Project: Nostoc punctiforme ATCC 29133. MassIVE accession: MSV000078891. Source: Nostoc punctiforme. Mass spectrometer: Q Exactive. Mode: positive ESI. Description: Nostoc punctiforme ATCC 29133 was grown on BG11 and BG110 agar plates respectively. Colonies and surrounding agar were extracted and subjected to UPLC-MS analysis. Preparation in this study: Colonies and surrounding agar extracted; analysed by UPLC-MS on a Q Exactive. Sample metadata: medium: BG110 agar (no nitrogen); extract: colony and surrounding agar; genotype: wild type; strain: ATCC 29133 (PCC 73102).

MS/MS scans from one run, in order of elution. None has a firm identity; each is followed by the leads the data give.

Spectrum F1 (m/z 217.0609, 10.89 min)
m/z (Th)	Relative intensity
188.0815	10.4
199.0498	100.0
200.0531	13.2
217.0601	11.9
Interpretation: No annotation.

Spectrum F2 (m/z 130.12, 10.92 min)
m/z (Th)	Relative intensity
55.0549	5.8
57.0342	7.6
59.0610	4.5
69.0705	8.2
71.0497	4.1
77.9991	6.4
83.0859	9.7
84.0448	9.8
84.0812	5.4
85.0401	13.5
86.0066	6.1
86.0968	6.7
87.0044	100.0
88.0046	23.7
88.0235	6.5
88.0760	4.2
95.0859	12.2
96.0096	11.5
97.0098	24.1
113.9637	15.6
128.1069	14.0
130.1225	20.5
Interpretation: By mass alone: 86.0968 C5H12N+, 84.0812 C5H10N+.

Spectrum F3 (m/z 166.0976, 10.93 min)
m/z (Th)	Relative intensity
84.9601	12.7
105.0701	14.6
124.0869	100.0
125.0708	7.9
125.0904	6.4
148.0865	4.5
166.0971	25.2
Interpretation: By mass alone: 124.0869 C6H10N3+, 105.0701 C8H9+.

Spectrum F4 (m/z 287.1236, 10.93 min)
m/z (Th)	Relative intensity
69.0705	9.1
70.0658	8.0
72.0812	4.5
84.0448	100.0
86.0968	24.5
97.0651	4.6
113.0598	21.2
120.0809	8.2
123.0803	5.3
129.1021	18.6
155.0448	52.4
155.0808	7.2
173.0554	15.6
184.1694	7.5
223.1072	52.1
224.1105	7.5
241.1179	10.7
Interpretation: By mass alone: 173.0554 C6H9N2O4+, 155.0448 C6H7N2O3+, 120.0809 C8H10N+, 113.0598 C6H9O2+, 86.0968 C5H12N+, 84.0448 C4H6NO+, 70.0658 C4H8N+, 69.0705 C5H9+. Possible markers: 86.0968 (leucine or isoleucine immonium), 84.0448 (glutamate or glutamine fragment).

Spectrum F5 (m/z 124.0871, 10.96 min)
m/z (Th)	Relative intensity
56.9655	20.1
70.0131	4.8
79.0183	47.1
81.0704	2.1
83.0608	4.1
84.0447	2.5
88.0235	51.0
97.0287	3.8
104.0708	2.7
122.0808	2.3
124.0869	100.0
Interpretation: By mass alone: 83.0608 C4H7N2+.

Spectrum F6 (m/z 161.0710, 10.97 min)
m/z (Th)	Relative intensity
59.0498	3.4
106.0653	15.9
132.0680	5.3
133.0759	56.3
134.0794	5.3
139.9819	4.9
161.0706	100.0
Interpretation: By mass alone: 133.0759 C8H9N2+, 106.0653 C7H8N+, 59.0498 C3H7O+.

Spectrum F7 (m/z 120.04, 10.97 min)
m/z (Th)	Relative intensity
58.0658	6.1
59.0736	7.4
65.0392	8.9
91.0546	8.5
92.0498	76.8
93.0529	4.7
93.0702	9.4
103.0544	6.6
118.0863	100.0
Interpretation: Unknown.

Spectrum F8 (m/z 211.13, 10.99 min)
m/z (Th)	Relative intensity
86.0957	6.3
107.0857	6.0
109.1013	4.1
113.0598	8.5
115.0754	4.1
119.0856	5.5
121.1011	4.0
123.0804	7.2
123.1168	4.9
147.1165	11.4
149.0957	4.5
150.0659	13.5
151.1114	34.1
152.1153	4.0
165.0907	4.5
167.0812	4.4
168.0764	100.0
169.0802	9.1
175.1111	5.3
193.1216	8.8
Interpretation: By mass alone: 168.0764 C7H10N3O2+, 150.0659 C7H8N3O+.

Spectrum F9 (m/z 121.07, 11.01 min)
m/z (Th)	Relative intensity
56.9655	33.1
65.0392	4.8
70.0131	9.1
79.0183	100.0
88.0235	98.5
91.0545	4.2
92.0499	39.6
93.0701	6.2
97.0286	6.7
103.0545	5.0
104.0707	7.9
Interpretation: No annotation.

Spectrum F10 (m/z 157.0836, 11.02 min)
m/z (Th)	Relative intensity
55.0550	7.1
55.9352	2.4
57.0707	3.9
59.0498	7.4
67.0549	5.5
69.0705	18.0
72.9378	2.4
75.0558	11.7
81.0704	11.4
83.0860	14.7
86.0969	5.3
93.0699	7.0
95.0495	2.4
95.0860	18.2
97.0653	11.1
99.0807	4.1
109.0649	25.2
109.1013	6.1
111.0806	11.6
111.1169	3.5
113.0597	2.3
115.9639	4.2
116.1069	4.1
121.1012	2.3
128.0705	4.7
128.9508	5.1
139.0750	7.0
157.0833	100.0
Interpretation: By mass alone: 59.0498 C3H7O+, 57.0707 C4H9+.

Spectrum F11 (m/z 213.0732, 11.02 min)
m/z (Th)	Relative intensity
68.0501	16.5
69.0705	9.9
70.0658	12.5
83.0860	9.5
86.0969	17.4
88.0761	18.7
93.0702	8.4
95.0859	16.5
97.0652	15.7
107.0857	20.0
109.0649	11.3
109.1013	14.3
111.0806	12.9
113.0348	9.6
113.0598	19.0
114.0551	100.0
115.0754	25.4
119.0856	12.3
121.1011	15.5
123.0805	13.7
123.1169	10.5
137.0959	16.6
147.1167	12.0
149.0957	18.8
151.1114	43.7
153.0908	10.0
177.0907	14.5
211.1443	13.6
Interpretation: By mass alone: 115.0754 C6H11O2+, 113.0598 C6H9O2+, 111.0806 C7H11O+, 97.0652 C6H9O+, 83.0860 C6H11+, 69.0705 C5H9+.

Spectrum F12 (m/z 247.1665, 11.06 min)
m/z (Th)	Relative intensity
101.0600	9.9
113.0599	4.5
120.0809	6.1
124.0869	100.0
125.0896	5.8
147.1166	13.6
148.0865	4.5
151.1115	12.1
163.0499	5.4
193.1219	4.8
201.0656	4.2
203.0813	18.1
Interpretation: Possibly a dimer of the ion at 124.0869. By mass alone: 124.0869 C6H10N3+, 101.0600 C5H9O2+.

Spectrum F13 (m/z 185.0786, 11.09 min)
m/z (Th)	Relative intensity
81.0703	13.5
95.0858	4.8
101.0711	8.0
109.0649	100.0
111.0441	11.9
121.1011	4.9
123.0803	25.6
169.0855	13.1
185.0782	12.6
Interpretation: By mass alone: 111.0441 C6H7O2+.

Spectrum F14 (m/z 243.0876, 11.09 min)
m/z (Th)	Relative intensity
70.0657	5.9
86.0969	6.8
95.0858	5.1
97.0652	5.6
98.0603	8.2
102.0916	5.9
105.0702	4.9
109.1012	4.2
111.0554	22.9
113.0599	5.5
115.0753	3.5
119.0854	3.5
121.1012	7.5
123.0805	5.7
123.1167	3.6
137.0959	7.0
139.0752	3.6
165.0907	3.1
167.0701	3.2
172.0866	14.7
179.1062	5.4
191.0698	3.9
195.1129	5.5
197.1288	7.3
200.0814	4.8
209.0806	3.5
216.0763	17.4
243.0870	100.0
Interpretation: By mass alone: 172.0866 C10H10N3+, 123.1167 C9H15+, 121.1012 C9H13+, 119.0854 C9H11+, 113.0599 C6H9O2+, 111.0554 C5H7N2O+, 109.1012 C8H13+, 105.0702 C8H9+, 102.0916 C5H12NO+, 97.0652 C6H9O+, 95.0858 C7H11+, 70.0657 C4H8N+. Possible markers: 70.0657 (proline immonium).

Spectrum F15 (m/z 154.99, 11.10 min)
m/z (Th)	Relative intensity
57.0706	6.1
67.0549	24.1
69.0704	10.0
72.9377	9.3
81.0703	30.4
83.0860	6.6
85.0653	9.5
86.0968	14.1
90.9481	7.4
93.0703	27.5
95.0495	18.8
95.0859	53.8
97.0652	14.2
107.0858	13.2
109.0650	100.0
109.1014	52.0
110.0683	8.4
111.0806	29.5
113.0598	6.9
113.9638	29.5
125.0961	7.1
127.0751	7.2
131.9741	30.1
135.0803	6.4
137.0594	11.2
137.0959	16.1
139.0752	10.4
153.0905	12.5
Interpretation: Unassigned.
